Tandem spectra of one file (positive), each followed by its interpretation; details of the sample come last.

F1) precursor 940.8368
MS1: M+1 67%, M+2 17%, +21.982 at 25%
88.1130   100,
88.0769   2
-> Best ion formula, uncertain: C60H110NO6+. It comes off at 16.3 min. CE 25.

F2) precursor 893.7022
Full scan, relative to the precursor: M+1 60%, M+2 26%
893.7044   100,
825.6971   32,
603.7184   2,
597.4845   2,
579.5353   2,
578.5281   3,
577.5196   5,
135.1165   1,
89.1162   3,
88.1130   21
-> Ion formula C55H98KO6+; adduct and structure open. Another ion of the same compound would help confirm this. It comes off at 16.5 min. CE 25.

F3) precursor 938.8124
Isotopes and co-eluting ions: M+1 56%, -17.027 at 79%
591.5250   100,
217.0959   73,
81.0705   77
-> Best ion formula, uncertain: C60H106NO6+. Class: Glycerolipids. What was isolated is the M+2 isotope of that ion. It comes off at 16.4 min. CE 25.

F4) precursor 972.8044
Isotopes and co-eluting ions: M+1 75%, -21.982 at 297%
699.5377   34 (C47H71O4+),
627.5373   100,
625.5213   36,
623.5060   42 (C41H67O4+),
131.0861   22 (C10H11+),
119.0863   21 (C9H11+),
95.0864   29 (C7H11+),
93.0707   20 (C7H9+),
91.0551   25 (C7H7+),
81.0708   27 (C6H9+)
-> Ion formula C63H106NO6+; adduct and structure open. It comes off at 16.4 min. CE 25.

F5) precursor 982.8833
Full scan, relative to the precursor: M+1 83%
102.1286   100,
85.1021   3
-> Best ion formula, uncertain: C63H116NO6+. Class: Glycerolipids. It comes off at 16.5 min. CE 25.

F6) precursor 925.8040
669.4888   100,
645.4886   35 (C38H65N2O6+),
621.4901   46 (C36H65N2O6+),
599.5054   31 (C34H67N2O6+),
597.4898   38 (C34H65N2O6+),
575.5030   32 (C32H67N2O6+),
109.1020   32 (C8H13+),
102.8556   43,
95.0863   34 (C7H11+),
81.0709   37 (C6H9+)
-> Best ion formula, uncertain: C58H105N2O6+. Another ion of the same compound would help confirm this. The spectrum may be mixed. It comes off at 16.3 min. CE 25.

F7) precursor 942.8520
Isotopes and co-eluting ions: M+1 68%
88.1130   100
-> Best ion formula, uncertain: C60H112NO6+. A better scan would help confirm this. It comes off at 16.5 min. CE 25.

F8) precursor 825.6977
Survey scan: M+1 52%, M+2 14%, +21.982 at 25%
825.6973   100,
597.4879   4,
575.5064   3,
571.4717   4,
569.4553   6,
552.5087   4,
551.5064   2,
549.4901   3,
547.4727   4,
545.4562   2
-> Ion formula C51H94NaO6+; adduct and structure open. It comes off at 16.5 min. CE 25.

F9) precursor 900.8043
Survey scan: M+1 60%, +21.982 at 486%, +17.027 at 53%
603.5274   97 (C38H69NO4+•),
602.5261   100,
601.5153   78,
600.5063   65,
581.5361   47 (C40H69O2+),
580.5294   87,
579.5278   87,
578.5180   83 (C36H68NO4+),
95.0863   60 (C7H11+),
81.0708   61 (C6H9+)
-> Ion formula C57H106NO6+; adduct and structure open. Class: Glycerolipids. It comes off at 16.5 min. CE 25.

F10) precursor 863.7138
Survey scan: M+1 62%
863.7125   100 (precursor),
621.4868   4,
607.4739   2 (C38H64NaO4+),
599.5057   2 (C37H68NaO4+),
597.4891   2 (C37H66NaO4+),
595.4706   1,
585.4882   2 (C36H66NaO4+),
583.4713   6,
561.4891   3 (C34H66NaO4+),
95.9653   3
-> Ion formula C54H96NaO6+; adduct and structure open. Class: Glycerolipids. It comes off at 16.4 min. CE 25.

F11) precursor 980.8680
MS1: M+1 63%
102.1285   100,
85.1021   6 (C6H13+)
-> Best ion formula, uncertain: C63H114NO6+. It comes off at 16.4 min. CE 25.

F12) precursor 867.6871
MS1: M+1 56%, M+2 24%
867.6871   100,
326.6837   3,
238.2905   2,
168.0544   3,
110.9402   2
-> Ion formula C53H96KO6+; adduct and structure open. Another ion of the same compound would help confirm this. It comes off at 16.5 min. CE 25.

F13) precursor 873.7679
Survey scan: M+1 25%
600.5010   45,
599.4971   61 (C38H65NO4+•),
598.4935   32,
578.5153   67,
577.5120   100 (C36H67NO4+•),
576.5056   89 (C36H66NO4+),
575.4983   68,
574.4923   35,
95.0864   39 (C7H11+),
81.0708   37 (C6H9+)
-> Best ion formula, uncertain: C54H101N2O6+. Another ion of the same compound would help confirm this. It comes off at 16.3 min. CE 25.

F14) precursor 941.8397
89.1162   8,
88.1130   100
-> Best ion formula, uncertain: C60H110NO6+. What was isolated is the M+1 isotope of that ion. The spectrum may be mixed. It comes off at 16.3 min. CE 25.

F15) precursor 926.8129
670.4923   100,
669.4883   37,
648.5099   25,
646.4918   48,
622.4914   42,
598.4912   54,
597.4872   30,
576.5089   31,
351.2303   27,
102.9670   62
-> Best ion formula, uncertain: C59H106NO6+. What was isolated is the M+2 isotope of that ion. The spectrum may be mixed. It comes off at 16.3 min. CE 25.

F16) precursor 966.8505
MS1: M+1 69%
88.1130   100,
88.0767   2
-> Best ion formula, uncertain: C62H112NO6+. It comes off at 16.2 min. CE 25.

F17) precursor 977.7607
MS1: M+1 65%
977.7608   100 (precursor),
695.5040   5 (C45H68NaO4+),
673.5239   2,
671.5043   7 (C43H68NaO4+),
649.5201   10 (C41H70NaO4+),
627.5398   3,
351.2296   3,
95.0865   1 (C7H11+),
93.0708   1 (C7H9+),
81.0710   2 (C6H9+)
-> Best ion formula, uncertain: C63H102NaO6+. It comes off at 16.3 min. CE 25.

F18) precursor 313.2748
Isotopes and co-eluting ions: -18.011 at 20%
313.2747   100 (precursor),
271.2272   59,
235.2066   14 (C16H27O+),
123.1174   16 (C9H15+),
111.1176   15 (C8H15+),
109.1020   24 (C8H13+),
97.1020   16 (C7H13+),
95.0865   28 (C7H11+),
83.0865   18 (C6H11+),
81.0708   23 (C6H9+)
-> Ion formula C19H37O3+; adduct and structure open. It comes off at 16.2 min. CE 25.

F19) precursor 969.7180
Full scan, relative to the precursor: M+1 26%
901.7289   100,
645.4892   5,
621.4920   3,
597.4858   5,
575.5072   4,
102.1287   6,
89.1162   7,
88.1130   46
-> Small ions: 102.1287 C6H16N+, 88.1130 C5H14N+. Formula: undetermined. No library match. It comes off at 16.4 min. CE 25.

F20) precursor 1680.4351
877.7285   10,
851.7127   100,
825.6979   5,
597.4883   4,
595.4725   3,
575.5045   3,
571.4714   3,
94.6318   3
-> Ion formula C106H192NaO12+; adduct and structure open. Another ion of the same compound would help confirm this. Much of the strong signal is not assigned to this ion. It comes off at 16.5 min. CE 25.

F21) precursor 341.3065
341.3092   54 (precursor),
299.2591   100,
263.2373   35,
245.2268   31,
111.1177   24 (C8H15+),
109.1019   25 (C8H13+),
97.1021   28 (C7H13+),
95.0866   39 (C7H11+),
83.0865   31 (C6H11+),
81.0709   29 (C6H9+)
-> Likely formula C21H40O3 ([M+H]+, ion C21H41O3+). It comes off at 16.3 min. CE 25.

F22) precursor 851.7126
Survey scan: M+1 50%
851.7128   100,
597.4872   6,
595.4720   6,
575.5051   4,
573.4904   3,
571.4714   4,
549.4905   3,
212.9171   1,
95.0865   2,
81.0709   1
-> Ion formula C53H96NaO6+; adduct and structure open. It comes off at 16.5 min. CE 25.

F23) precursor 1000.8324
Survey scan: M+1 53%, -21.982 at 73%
850.7134   27 (C55H94O6+•),
653.5426   11 (C42H71NO4+•),
131.0863   12 (C10H11+),
122.0820   100,
121.1021   11 (C9H13+),
104.0715   19,
95.0864   16 (C7H11+),
93.0708   15 (C7H9+),
91.0550   15 (C7H7+),
81.0707   15 (C6H9+)
-> Ion formula C65H110NO6+; adduct and structure open. A better scan would help confirm this. It comes off at 16.3 min. CE 25.

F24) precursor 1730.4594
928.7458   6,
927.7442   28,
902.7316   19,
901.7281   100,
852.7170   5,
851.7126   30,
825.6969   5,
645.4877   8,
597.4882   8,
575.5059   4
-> Best ion formula, uncertain: C112H193O12+. Another ion of the same compound would help confirm this. Much of the strong signal is not assigned to this ion. It comes off at 16.4 min. CE 25.

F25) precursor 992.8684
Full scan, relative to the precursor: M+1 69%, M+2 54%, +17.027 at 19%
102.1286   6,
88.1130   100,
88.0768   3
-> Best ion formula, uncertain: C64H114NO6+. It comes off at 16.4 min. CE 25.

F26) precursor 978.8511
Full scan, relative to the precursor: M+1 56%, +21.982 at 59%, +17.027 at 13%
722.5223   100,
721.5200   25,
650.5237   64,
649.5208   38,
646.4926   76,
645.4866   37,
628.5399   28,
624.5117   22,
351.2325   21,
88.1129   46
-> Best ion formula, uncertain: C61H113NNaO6+. Another ion of the same compound would help confirm this. It comes off at 16.4 min. CE 25.

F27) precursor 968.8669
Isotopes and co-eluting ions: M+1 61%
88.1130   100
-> Best ion formula, uncertain: C62H114NO6+. Class: Glycerolipids. It comes off at 16.5 min. CE 25.

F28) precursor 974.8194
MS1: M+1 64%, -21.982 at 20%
652.5418   53,
628.5432   45,
627.5315   78,
626.5272   76,
122.0818   100,
121.1025   50 (C9H13+),
95.0863   86 (C7H11+),
91.0551   48 (C7H7+),
81.0708   72 (C6H9+),
79.0553   46 (C6H7+)
-> Best ion formula, uncertain: C63H108NO6+. It comes off at 16.3 min. CE 25.

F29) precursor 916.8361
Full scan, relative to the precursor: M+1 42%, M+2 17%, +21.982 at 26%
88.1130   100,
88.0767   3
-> Best ion formula, uncertain: C58H110NO6+. It comes off at 16.4 min. CE 25.

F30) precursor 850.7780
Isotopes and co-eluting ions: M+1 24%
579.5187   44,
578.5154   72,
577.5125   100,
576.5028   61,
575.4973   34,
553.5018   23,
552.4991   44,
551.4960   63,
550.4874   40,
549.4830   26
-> Best ion formula, uncertain: C53H102NO6+. What was isolated is the M+2 isotope of that ion. It comes off at 16.5 min. CE 25.

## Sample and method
Source: Mus musculus
Acquired on: Thermo Q Exactive Plus Orbitrap
Method: positive mode, reversed phase C18
Treatment: high-fat diet
Genotype: LBP overexpression knock-in (LBP KI/KI)
Time: 16 weeks
Material: liver
This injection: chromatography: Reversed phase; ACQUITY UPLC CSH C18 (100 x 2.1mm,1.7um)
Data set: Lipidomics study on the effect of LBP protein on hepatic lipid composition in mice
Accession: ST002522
